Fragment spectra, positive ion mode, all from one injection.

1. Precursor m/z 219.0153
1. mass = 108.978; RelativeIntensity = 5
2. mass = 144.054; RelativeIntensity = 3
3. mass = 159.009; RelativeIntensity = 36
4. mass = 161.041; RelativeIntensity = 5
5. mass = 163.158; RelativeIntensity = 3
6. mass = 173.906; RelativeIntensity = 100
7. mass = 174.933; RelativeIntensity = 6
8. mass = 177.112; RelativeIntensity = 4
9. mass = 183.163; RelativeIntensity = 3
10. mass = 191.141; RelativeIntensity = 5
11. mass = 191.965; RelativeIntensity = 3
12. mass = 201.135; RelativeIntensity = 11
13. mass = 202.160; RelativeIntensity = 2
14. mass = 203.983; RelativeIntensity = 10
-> Reads as inorganic or metal-containing ion. This scan alone may not settle the call. Retention 2 s.

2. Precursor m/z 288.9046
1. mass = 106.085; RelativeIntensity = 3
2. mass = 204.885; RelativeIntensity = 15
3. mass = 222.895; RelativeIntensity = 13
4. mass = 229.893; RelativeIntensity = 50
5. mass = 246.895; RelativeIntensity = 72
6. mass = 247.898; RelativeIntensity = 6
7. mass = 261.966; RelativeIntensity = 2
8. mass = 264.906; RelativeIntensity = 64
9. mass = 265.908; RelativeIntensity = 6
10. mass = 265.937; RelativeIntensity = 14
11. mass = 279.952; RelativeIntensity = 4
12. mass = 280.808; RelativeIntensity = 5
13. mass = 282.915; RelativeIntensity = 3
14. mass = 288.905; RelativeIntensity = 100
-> Reads as inorganic or metal-containing ion. Retention 3 s.

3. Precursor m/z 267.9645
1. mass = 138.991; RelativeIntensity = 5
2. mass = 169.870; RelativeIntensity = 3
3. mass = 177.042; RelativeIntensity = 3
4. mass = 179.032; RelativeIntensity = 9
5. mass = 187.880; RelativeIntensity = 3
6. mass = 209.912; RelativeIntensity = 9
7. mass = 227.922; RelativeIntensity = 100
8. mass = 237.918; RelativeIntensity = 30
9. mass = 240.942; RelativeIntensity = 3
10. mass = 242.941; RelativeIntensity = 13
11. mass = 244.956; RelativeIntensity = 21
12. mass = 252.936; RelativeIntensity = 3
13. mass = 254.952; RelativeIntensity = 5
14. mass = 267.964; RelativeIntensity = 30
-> Reads as inorganic or metal-containing ion. Retention 12 s.

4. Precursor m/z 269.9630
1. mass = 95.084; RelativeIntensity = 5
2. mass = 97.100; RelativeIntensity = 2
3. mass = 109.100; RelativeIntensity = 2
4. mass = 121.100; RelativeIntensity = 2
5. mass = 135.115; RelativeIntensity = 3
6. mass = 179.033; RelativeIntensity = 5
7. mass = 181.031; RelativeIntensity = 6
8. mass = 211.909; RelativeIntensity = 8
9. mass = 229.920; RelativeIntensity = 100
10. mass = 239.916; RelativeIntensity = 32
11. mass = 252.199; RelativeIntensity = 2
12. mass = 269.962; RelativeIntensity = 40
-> Reads as inorganic or metal-containing ion. Retention 21 s.

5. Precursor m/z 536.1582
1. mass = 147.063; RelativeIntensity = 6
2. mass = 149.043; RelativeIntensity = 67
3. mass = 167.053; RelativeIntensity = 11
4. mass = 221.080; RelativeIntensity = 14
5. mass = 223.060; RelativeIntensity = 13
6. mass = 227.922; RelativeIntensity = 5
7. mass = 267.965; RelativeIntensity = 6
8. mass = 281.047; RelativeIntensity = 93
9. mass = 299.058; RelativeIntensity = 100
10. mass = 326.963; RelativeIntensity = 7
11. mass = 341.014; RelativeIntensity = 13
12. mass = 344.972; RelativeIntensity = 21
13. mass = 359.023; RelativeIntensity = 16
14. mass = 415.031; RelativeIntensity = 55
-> Reads as siloxane background ion. Retention 26 s.

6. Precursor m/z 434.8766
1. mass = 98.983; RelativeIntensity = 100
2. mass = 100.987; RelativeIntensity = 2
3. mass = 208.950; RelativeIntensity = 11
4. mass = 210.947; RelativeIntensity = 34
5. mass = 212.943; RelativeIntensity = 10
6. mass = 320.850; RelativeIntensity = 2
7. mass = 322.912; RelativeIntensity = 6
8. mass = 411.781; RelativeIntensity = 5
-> Reads as inorganic or metal-containing ion. Retention 28 s.

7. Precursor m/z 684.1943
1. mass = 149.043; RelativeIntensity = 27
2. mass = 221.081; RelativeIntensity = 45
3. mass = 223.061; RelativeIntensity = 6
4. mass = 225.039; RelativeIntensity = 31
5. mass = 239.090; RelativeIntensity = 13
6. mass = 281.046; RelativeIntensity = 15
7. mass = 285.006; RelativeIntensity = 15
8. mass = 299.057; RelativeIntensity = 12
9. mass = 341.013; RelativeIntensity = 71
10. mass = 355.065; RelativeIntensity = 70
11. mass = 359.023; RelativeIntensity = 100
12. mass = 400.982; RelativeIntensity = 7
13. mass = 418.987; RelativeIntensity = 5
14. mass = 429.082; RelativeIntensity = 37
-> Reads as siloxane background ion. Retention 33 s.

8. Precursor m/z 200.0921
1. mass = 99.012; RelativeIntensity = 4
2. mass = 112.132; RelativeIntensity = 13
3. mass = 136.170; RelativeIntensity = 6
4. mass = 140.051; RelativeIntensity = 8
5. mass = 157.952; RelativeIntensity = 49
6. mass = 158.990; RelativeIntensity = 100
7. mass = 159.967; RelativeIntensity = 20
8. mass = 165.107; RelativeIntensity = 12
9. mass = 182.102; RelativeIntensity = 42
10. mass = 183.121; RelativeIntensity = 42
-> Best ion formula, uncertain: C9H14NO4+. Some main peaks are unassigned, so the spectrum may be mixed. Retention 39 s.

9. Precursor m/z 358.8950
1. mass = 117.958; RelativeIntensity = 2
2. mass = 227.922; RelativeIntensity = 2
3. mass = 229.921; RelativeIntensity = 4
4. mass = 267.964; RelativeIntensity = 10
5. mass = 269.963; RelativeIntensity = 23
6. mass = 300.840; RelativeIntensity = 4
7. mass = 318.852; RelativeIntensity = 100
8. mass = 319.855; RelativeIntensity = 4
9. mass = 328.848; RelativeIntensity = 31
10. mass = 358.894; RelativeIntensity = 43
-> Reads as inorganic or metal-containing ion. Retention 46 s.

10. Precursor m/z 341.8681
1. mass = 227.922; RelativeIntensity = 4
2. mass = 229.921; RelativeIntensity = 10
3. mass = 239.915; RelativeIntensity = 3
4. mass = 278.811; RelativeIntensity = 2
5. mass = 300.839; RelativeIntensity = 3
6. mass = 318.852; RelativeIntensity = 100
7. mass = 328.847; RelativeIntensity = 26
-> Reads as inorganic or metal-containing ion. Retention 55 s.

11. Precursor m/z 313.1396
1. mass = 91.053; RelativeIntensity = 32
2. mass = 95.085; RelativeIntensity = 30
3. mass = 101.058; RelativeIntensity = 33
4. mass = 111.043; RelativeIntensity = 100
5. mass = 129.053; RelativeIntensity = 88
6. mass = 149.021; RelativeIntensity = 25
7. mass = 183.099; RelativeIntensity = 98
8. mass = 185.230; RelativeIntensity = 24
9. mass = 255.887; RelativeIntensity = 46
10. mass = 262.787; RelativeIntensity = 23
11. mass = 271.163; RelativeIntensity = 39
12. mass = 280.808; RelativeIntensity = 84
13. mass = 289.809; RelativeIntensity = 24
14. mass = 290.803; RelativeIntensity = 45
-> Best ion formula, uncertain: C14H21N2O6+. The call may need more than this one scan. Retention 58 s.

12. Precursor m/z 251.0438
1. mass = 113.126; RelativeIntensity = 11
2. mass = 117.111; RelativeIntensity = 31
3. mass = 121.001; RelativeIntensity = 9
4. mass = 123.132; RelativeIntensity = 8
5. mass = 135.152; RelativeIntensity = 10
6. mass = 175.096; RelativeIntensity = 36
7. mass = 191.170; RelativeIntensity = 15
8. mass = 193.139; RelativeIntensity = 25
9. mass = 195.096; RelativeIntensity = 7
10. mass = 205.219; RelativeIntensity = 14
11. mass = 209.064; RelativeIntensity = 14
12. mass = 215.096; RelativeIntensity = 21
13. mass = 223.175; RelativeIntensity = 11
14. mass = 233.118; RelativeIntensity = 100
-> Reads as inorganic or metal-containing ion. This scan alone may not settle the call. Retention 62 s.

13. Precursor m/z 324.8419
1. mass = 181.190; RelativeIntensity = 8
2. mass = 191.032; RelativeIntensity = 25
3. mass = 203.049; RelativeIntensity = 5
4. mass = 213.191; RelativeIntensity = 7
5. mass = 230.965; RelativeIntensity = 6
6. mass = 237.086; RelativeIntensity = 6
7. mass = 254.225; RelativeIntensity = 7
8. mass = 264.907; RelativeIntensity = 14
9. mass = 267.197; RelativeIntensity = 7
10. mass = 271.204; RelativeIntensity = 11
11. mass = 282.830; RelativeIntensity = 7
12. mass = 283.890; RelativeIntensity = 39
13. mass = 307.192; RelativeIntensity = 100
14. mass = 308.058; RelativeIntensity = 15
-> Reads as inorganic or metal-containing ion. This scan alone may not settle the call. Retention 65 s.

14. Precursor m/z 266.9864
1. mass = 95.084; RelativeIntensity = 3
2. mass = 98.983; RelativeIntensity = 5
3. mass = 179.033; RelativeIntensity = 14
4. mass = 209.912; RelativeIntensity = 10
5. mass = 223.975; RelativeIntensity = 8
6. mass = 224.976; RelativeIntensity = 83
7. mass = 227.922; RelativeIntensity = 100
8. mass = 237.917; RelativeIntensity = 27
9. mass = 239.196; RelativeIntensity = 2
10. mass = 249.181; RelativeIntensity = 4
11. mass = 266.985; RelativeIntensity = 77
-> Reads as inorganic or metal-containing ion. Retention 67 s.

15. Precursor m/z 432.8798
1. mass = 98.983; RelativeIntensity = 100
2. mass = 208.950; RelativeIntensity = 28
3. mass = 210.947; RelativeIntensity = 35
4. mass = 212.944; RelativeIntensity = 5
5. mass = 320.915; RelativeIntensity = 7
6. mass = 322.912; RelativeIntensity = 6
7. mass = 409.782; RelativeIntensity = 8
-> Reads as inorganic or metal-containing ion. Retention 77 s.

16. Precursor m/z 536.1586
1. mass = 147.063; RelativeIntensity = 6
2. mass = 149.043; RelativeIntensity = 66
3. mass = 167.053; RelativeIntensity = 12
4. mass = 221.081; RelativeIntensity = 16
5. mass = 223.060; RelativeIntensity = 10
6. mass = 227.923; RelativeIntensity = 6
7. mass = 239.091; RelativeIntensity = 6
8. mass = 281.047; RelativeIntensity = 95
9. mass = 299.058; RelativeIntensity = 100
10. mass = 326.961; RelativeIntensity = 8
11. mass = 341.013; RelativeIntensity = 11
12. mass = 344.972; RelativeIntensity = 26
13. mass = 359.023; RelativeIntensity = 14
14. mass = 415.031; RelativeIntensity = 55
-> Reads as siloxane background ion. Retention 86 s.

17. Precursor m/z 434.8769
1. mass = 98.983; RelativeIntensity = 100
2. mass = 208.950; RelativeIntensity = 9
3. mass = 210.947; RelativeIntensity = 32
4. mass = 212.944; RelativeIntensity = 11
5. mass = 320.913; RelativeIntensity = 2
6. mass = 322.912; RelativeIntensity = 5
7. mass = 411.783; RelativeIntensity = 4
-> Reads as inorganic or metal-containing ion. Retention 89 s.

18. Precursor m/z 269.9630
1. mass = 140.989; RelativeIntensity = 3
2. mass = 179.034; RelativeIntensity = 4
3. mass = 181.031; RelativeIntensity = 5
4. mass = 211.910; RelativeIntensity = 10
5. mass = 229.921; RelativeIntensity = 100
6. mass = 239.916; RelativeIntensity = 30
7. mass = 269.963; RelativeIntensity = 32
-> Reads as inorganic or metal-containing ion. Retention 92 s.

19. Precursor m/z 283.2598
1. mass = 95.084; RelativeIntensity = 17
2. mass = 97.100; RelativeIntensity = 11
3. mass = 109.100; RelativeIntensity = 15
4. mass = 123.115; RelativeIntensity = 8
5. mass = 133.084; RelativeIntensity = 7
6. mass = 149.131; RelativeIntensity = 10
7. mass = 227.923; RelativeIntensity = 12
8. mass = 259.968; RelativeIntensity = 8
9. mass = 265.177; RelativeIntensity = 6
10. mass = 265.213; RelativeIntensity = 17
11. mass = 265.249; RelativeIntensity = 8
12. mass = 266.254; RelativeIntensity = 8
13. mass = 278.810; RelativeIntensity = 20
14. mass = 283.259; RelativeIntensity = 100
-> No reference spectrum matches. No confident formula. Mass differences fit H2O to 265.249. Retention 116 s.

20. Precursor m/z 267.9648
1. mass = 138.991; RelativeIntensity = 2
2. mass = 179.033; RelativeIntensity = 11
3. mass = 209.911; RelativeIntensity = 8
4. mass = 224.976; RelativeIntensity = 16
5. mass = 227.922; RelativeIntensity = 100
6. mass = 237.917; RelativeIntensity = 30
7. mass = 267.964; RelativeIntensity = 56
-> Reads as inorganic or metal-containing ion. Retention 122 s.

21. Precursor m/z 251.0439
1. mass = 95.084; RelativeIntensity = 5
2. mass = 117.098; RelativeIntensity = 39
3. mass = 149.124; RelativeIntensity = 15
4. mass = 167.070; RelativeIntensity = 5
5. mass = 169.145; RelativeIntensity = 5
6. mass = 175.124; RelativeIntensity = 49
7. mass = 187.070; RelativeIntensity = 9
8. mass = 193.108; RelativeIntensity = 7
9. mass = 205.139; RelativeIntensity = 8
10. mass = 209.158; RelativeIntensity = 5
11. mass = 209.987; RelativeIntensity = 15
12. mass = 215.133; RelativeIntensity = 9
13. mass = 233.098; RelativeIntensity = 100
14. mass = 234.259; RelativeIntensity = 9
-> Reads as inorganic or metal-containing ion. This scan alone may not settle the call. Retention 126 s.

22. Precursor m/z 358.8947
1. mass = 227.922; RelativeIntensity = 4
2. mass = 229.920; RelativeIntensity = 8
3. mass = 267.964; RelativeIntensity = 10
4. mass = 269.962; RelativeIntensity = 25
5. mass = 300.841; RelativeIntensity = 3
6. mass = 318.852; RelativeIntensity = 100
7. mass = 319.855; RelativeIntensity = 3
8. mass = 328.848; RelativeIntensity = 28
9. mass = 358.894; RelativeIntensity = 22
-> Reads as inorganic or metal-containing ion. Retention 129 s.

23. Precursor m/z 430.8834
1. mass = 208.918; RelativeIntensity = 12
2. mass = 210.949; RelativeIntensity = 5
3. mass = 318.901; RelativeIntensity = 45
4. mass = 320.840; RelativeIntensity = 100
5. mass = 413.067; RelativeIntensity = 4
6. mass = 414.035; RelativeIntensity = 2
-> Reads as inorganic or metal-containing ion. Retention 135 s.

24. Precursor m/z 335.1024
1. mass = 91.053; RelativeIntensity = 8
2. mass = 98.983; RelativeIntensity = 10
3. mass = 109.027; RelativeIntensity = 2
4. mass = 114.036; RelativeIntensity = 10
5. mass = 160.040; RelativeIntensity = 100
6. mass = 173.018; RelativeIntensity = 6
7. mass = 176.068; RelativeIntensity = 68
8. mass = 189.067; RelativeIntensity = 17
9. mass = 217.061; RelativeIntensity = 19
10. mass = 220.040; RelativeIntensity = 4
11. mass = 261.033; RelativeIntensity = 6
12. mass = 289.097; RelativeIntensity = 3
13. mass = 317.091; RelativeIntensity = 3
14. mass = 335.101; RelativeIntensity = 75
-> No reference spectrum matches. Candidate ion formulas, none certain: C11H19N4O6S+ 0.13. Retention 158 s.

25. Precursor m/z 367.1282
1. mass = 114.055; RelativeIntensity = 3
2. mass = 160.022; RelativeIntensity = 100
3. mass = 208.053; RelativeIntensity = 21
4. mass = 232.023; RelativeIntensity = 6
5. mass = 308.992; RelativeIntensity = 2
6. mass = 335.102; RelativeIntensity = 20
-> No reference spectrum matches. Candidate ion formulas, none certain: C12H23N4O7S+ 0.33. Mass differences fit CH4O to 335.102. Retention 159 s.

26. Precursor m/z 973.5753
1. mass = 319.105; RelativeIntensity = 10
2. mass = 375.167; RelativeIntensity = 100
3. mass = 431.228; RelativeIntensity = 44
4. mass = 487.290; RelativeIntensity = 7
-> Best ion formula, uncertain: C54H82N2NaO12+. This scan alone may not settle the call. Retention 164 s.

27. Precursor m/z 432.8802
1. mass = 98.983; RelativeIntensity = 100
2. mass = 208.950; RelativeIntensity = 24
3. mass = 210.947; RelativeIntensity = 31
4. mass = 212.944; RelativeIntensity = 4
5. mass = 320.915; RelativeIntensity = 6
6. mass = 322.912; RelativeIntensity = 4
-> Reads as inorganic or metal-containing ion. Retention 205 s.

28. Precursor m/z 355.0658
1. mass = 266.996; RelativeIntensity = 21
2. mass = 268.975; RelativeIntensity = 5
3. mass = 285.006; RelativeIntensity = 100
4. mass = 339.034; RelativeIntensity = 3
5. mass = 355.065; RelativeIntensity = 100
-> Reads as siloxane background ion. Retention 214 s.

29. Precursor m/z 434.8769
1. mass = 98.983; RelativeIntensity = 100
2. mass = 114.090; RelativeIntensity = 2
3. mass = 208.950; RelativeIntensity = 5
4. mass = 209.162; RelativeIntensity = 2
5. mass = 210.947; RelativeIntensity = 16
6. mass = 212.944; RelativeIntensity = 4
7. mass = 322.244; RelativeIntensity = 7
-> Reads as inorganic or metal-containing ion. Retention 217 s.

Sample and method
Sample origin: Homo sapiens
Mass spectrometer: LTQ Orbitrap Velos
Study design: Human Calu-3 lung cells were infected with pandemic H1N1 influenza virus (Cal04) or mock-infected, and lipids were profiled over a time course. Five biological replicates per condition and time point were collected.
Material: cultured lung cells, lipid extract
Time: 48 h
Method: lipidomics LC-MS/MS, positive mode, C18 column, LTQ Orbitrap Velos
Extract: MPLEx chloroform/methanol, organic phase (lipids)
Strain: Calu-3
Treatment: mock infection
Data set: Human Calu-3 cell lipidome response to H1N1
